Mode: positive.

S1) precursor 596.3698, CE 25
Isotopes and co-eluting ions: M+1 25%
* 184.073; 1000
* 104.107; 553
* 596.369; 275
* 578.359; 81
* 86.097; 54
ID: Tentatively the lipid LPC 24:6 (C32H54NO7P, [M+H]+). Retention time: 1.8 min.
Peak formulas, by exact mass: 596.369 C32H55NO7P+ precursor | 578.359 C32H53NO6P+ (loss of H2O) | 184.073 C5H15NO4P+ | 104.107 C5H14NO+ | 86.097 C5H12N+

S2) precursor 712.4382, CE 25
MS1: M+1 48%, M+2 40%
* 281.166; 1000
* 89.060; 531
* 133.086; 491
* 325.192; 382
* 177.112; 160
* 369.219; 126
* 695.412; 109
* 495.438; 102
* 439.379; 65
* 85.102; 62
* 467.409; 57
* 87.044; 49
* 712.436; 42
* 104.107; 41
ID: Ranked ion formulas (unconfirmed): C34H67NO12P+ (score 0.84, explains 93%). Under C34H67NO12P+: fragments: 695.412 C34H64O12P+, 467.409 C29H55O4+, 439.379 C27H51O4+, 369.219 C20H34O4P+, 325.192 C18H30O3P+, 177.112 C8H17O4+, 133.086 C6H13O3+, 104.107 C5H14NO+, 89.060 C4H9O2+, 87.044 C4H7O2+, 85.102 C6H13+. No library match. Retention time: 1.6 min.

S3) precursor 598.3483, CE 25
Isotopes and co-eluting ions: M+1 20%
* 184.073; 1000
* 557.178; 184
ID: Best ion formula, uncertain: C31H53NO8P+. Retention time: 1.6 min.
Peak formulas, by exact mass: 184.073 C5H15NO4P+

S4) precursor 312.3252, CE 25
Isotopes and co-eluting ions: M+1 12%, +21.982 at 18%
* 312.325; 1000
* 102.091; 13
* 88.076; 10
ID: Likely formula C20H41NO ([M+H]+, ion C20H42NO+). Retention time: 1.7 min.
Peak formulas, by exact mass: 312.325 C20H42NO+ precursor | 102.091 C5H12NO+ | 88.076 C4H10NO+
Candidates for C20H41NO [M+H]+, with the chance of each: 4-hexadecylmorpholine, CCCCCCCCCCCCCCCCN1CCOCC1, p=0.10 | Icosanamide, CCCCCCCCCCCCCCCCCCCC(N)=O, p=0.09 | not listed, p=0.81

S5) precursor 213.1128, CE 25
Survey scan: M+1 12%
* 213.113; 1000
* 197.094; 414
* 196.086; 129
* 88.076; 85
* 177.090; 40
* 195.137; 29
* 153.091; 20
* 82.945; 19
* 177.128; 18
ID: Likely formula C12H12N4 ([M+H]+, ion C12H13N4+). Retention time: 1.7 min.
Peak formulas, by exact mass: 213.113 C12H13N4+ precursor | 197.094 C12H11N3+• | 196.086 C12H10N3+ (loss of NH3)
Candidates for C12H12N4 [M+H]+, with the chance of each: carbazole-3,6,9-triamine, Nc1ccc2c(c1)c1cc(N)ccc1n2N, p=0.12 | carbazole-2,7,9-triamine, Nc1ccc2c3ccc(N)cc3n(N)c2c1, p=0.10 | 5,10-dihydrophenazine-2,8-diamine, Nc1ccc2c(c1)Nc1cc(N)ccc1N2, p=0.05 | biphenylene-2,3,6,7-tetramine, Nc1cc2c(cc1N)-c1cc(N)c(N)cc1-2, p=0.05 | not listed, p=0.68

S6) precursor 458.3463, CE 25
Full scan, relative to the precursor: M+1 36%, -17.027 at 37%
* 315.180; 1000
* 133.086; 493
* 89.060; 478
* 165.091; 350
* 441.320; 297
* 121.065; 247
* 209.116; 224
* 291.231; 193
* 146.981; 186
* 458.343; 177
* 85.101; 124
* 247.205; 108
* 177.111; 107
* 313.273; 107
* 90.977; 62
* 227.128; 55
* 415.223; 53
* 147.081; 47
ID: Tentatively CCCCCCCCCc1ccc(OCCOCCOCCOCCOCCO)cc1 or a related isomer (C25H44O6, [M+NH4]+). Likely class: Benzene and substituted derivatives. Retention time: 1.7 min.
Peak formulas, by exact mass: 458.343 C25H48NO6+ precursor | 441.320 C25H45O6+ (loss of NH3) | 315.180 C16H27O6+ (loss of C9H21N) | 247.205 C17H27O+ | 227.128 C12H19O4+ | 209.116 C12H17O3+ | 165.091 C10H13O2+ | 147.081 C10H11O+ | 121.065 C8H9O+ | 85.101 C6H13+
Candidates for C25H44O6 [M+NH4]+, with the chance of each: CCCCCCC(C)(C)c1ccc(OCCOCCOCCOCCOCCO)cc1, p=0.28 | CCCCCCCCCc1ccc(OCCOCCOCCOCCOCCO)cc1, p=0.14 | not listed, p=0.58

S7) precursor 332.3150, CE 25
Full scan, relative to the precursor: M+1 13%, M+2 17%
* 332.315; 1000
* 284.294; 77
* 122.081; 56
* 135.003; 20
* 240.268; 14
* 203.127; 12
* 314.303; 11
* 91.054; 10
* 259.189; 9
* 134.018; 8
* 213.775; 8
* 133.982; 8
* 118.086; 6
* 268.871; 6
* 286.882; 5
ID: Best ion formula, uncertain: C19H42NO3+. This scan alone may not settle the call. Retention time: 1.7 min.
Peak formulas, by exact mass: 332.315 C19H42NO3+ precursor | 284.294 C18H38NO+ (loss of CH4O2) | 240.268 C16H34N+ (loss of C3H8O3) | 122.081 C4H12NO3+ | 118.086 C5H12NO2+ | 91.054 C7H7+

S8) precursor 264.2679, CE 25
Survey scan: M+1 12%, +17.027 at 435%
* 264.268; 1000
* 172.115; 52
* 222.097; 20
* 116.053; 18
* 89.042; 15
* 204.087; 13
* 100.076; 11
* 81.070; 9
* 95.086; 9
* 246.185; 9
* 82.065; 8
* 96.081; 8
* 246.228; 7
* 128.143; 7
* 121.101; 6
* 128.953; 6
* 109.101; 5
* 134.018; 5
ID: Composition C18H34N+; not identified further. This ion alone may not settle the call. Retention time: 1.7 min.

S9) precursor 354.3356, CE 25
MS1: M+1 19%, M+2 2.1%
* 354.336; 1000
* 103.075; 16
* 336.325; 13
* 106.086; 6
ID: Best ion formula, uncertain: C22H44NO2+. Retention time: 1.6 min.
Peak formulas, by exact mass: 354.336 C22H44NO2+ precursor | 336.325 C22H42NO+ (loss of H2O) | 106.086 C4H12NO2+ | 103.075 C5H11O2+

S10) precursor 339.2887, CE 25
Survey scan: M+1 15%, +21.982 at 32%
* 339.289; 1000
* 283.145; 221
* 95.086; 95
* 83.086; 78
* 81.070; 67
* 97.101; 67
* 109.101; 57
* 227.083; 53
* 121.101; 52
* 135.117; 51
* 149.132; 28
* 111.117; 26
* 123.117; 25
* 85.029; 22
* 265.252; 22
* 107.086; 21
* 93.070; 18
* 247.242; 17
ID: Composition C21H39O3+; not identified further. Retention time: 1.6 min.
Peak formulas, by exact mass: 339.289 C21H39O3+ precursor | 265.252 C18H33O+ (loss of C3H6O2) | 247.242 C18H31+ (loss of C3H8O3) | 149.132 C11H17+ (loss of C10H22O3) | 135.117 C10H15+ | 123.117 C9H15+ | 121.101 C9H13+ | 111.117 C8H15+ | 109.101 C8H13+ | 107.086 C8H11+ | 97.101 C7H13+ | 95.086 C7H11+ | 93.070 C7H9+ | 85.029 C4H5O2+ | 83.086 C6H11+ | 81.070 C6H9+

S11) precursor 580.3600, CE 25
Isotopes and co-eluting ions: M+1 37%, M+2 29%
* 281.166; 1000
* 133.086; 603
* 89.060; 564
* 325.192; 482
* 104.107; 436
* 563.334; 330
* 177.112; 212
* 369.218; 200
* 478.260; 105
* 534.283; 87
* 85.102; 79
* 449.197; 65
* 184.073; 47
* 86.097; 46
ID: Best ion formula, uncertain: C29H55ClNO8+. Retention time: 1.7 min.
Peak formulas, by exact mass: 563.334 C29H52ClO8+ (loss of NH3) | 281.166 C17H26ClO+ | 184.073 C6H15ClNO3+ | 85.102 C6H13+

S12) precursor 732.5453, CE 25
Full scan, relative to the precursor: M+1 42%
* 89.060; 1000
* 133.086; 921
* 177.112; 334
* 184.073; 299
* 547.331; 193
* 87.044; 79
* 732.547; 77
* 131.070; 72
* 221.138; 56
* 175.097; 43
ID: Tentatively CCCCCCCCCCCCOCCOCCOCCOCCOCCOCCOCCOCCOCCOCCOCCOCCO or a related isomer (C36H74O13, [M+NH4]+). Likely class: Organooxygen compounds. Retention time: 1.6 min.
Peak formulas, by exact mass: 732.547 C36H78NO13+ precursor | 221.138 C10H21O5+ | 184.073 C9H12O4+• | 177.112 C8H17O4+ | 175.097 C8H15O4+ | 133.086 C6H13O3+ | 131.070 C6H11O3+ | 89.060 C4H9O2+ | 87.044 C4H7O2+
Candidates for C36H74O13 [M+NH4]+, with the chance of each: CCCCCCCCCCCCOCCOCCOCCOCCOCCOCCOCCOCCOCCOCCOCCOCCO, p=0.58 | CCCCCCCCCCCCC(O)COCCOCCOCCOCCOCCOCCOCCOCCOCCOCCOCCO, p=0.03 | not listed, p=0.39

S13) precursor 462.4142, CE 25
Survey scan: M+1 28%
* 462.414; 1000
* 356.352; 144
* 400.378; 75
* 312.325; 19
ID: Likely formula C26H55NO5 ([M+H]+, ion C26H56NO5+). Retention time: 1.7 min.
Peak formulas, by exact mass: 462.414 C26H56NO5+ precursor | 400.378 C24H50NO3+ (loss of C2H6O2) | 356.352 C22H46NO2+ (loss of C4H10O3) | 312.325 C20H42NO+ (loss of C6H14O4)
Candidates for C26H55NO5 [M+H]+, with the chance of each: CCCCCCCCCCCCCCCCN(CCOCCO)CCOCCOCCO (in silico), p=0.22 | not listed, p=0.78

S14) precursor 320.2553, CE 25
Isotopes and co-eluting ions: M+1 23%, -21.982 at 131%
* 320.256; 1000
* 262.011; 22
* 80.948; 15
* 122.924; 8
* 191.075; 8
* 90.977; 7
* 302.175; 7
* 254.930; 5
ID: Composition C18H35NNaO2+; not identified further. This ion alone may not settle the call. Retention time: 1.7 min.

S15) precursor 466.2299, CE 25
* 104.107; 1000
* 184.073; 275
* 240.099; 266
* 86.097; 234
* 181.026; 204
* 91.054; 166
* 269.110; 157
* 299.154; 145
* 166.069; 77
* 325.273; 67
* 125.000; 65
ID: Low-mass fragments fit 104.107 C5H14NO+, 91.054 C7H7+, 86.097 C5H12N+. Often a marker: 104.107 (choline), 91.054 (benzyl or tropylium); isomers are possible. No formula scored well. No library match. The spectrum may be mixed. Retention time: 1.7 min.

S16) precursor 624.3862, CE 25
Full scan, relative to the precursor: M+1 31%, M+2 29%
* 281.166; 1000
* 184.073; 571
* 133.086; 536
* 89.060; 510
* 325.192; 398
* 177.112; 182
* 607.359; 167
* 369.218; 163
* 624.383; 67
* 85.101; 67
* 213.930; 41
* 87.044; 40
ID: Best ion formula, uncertain: C30H59NO10P+. The call may need more than this one scan. Retention time: 1.7 min.
Peak formulas, by exact mass: 624.383 C30H59NO10P+ precursor | 325.192 C18H30O3P+ | 184.073 C5H15NO4P+ | 177.112 C8H17O4+ | 133.086 C6H13O3+ | 89.060 C4H9O2+ | 87.044 C4H7O2+ | 85.101 C6H13+

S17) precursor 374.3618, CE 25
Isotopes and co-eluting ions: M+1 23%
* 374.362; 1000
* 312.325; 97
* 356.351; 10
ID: Likely formula C22H47NO3 ([M+H]+, ion C22H48NO3+). Retention time: 1.7 min.
Peak formulas, by exact mass: 374.362 C22H48NO3+ precursor | 312.325 C20H42NO+ (loss of C2H6O2)
Candidates for C22H47NO3 [M+H]+, with the chance of each: 2-[hexadecyl-[2-(2-hydroxyethoxy)ethyl]amino]ethanol, CCCCCCCCCCCCCCCCN(CCO)CCOCCO, p=0.41 | not listed, p=0.59

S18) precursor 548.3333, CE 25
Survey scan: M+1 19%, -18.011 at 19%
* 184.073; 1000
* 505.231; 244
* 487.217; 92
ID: Best ion formula, uncertain: C27H51NO8P+. Retention time: 1.6 min.
Peak formulas, by exact mass: 184.073 C5H15NO4P+

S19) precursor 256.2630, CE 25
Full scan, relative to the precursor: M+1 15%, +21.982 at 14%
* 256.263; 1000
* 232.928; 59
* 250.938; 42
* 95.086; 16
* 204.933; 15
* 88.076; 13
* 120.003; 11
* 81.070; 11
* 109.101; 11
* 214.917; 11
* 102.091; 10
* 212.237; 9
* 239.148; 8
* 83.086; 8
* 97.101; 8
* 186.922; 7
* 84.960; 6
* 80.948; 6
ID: Best ion formula, uncertain: C16H34NO+. Possibly formed in the source. Retention time: 1.7 min.

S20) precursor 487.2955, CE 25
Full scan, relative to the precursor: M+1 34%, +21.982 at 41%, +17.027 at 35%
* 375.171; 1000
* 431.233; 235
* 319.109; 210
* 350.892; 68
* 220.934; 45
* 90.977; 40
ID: [M+H]+ of C29H43O4P; best candidate, uncertain: CC(C)(C)c1cc2c(c(C(C)(C)C)c1)OP(=O)(O)Oc1c(cc(C(C)(C)C)cc1C(C)(C)C)C2. Likely class: Organic phosphoric acids and derivatives. Retention time: 1.6 min.
Peak formulas, by exact mass: 431.233 C25H36O4P+ (loss of C4H8) | 375.171 C21H28O4P+ (loss of C8H16) | 319.109 C17H20O4P+ (loss of C12H24)
Candidates for C29H43O4P [M+H]+, with the chance of each: CC(C)(C)c1cc2c(c(C(C)(C)C)c1)OP(=O)(O)Oc1c(cc(C(C)(C)C)cc1C(C)(C)C)C2, p=0.52 | CC(C)(C)c1ccc2c(C(C)(C)C)c1Cc1c(C(C)(C)C)ccc(c1C(C)(C)C)OP(=O)(O)O2, p=0.04 | COP1(=O)Oc2c(cc(C(C)(C)C)cc2C(C)(C)C)-c2cc(C(C)(C)C)cc(C(C)(C)C)c2O1, p=0.04 | CC(C)(C)c1cc2c(c(C(C)(C)C)c1)Cc1c(cc(C(C)(C)C)cc1C(C)(C)C)OP(=O)(O)O2, p=0.04 | not listed, p=0.36

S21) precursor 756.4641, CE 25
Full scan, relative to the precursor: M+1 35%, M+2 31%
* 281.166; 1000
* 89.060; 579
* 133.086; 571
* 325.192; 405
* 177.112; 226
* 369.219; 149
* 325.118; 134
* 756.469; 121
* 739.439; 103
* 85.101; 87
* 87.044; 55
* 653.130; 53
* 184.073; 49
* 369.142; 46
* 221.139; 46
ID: Mass differences fit NH3 to 739.439. Low-mass fragments fit 133.086 C6H13O3+, 89.060 C4H9O2+, 87.044 C4H7O2+, 85.101 C6H13+. Often a marker: 133.086 (polyethylene glycol unit), 89.060 (polyethylene glycol unit); isomers are possible. No formula scored well. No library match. Retention time: 1.6 min.

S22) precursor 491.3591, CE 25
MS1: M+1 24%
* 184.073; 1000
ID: Best ion formula, uncertain: C25H52N2O5P+. Retention time: 1.7 min.
Peak formulas, by exact mass: 184.073 C5H15NO4P+
Candidates for C25H51N2O5P [M+H]+, with the chance of each: CCCCCCCCC=CCCCCCCCC(=O)NCCOP(=O)([O-])OCC[N+](C)(C)C (in silico), p=0.12 | not listed, p=0.88

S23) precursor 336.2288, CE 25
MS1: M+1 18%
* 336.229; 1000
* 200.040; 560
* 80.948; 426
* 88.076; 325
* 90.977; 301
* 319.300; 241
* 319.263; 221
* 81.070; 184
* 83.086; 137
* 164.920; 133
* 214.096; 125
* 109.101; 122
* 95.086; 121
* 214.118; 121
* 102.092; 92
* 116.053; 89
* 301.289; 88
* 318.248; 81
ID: Best ion formula, uncertain: C18H35KNO2+. This ion alone may not settle the call. Retention time: 1.6 min.

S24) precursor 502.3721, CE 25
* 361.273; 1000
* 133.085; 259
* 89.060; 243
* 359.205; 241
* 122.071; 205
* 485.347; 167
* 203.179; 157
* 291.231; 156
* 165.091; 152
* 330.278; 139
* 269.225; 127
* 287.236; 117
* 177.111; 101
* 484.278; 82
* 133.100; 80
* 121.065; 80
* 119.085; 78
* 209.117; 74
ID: Composition C27H52NO7+; not identified further. The spectrum may be mixed. Retention time: 1.6 min.

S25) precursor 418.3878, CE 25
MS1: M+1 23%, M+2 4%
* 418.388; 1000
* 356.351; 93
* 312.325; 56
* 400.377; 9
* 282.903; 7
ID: Tentatively CCCCCCCCCCCCCCCCN(CCOCCO)CCOCCO or a related isomer (C24H51NO4, [M+H]+). Retention time: 1.7 min.
Peak formulas, by exact mass: 418.388 C24H52NO4+ precursor | 356.351 C22H46NO2+ (loss of C2H6O2) | 312.325 C20H42NO+ (loss of C4H10O3)
Candidates for C24H51NO4 [M+H]+, with the chance of each: CCCCCCCCCCCCCCCCN(CCOCCO)CCOCCO, p=0.66 | not listed, p=0.34

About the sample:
Source: Homo sapiens
Acquired on: ABI Sciex 6600 TripleTOF
Sample metadata: strain: PLC/PRF/5 (PLC) hepatocellular carcinoma cell line; material: Cultured cells; genotype: circLARP2 knockout; chromatography: HILIC; ACQUITY UPLC BEH Amide (100 x 2.1mm,1.7um)
Data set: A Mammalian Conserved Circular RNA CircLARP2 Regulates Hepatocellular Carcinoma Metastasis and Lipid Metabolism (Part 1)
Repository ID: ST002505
